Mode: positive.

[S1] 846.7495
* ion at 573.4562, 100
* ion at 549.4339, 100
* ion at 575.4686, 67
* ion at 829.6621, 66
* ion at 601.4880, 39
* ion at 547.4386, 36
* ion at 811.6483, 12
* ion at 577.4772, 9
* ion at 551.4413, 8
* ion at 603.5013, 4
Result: Composition C53H100NO6+; not identified further. A better scan would help confirm this. Much of the strong signal is not assigned to this ion. Elutes at 27.1 min.

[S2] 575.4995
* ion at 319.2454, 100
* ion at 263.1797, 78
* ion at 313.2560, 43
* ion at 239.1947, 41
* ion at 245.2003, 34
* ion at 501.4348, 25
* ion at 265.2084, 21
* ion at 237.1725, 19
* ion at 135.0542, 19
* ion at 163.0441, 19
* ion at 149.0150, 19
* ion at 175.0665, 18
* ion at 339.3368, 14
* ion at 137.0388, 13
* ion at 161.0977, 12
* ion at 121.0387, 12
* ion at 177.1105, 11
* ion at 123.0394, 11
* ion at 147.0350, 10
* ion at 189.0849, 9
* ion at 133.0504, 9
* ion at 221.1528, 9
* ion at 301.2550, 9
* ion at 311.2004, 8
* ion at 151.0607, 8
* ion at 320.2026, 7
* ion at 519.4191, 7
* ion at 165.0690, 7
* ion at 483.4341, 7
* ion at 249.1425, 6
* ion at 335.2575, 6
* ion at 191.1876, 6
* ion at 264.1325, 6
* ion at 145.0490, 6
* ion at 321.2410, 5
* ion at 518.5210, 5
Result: Composition C37H67O4+; not identified further. A better scan would help confirm this. Much of the strong signal is not assigned to this ion. Elutes at 27.1 min.

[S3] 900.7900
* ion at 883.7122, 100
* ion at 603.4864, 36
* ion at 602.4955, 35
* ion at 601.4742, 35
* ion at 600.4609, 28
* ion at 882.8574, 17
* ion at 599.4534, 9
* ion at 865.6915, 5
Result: Composition C57H104NO6+; not identified further. The selected precursor is its M+2 isotope peak. Elutes at 27.1 min.

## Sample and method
Sample origin: Homo sapiens
Acquired on: LTQ Velos ETD
Preparation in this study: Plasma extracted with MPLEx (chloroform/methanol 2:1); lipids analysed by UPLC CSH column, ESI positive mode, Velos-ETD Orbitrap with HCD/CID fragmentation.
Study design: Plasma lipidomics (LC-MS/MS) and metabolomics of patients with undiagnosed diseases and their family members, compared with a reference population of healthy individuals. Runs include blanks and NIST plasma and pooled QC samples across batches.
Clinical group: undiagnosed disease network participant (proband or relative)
Material: blood plasma
Method: LC-MS/MS lipidomics, positive mode
Project: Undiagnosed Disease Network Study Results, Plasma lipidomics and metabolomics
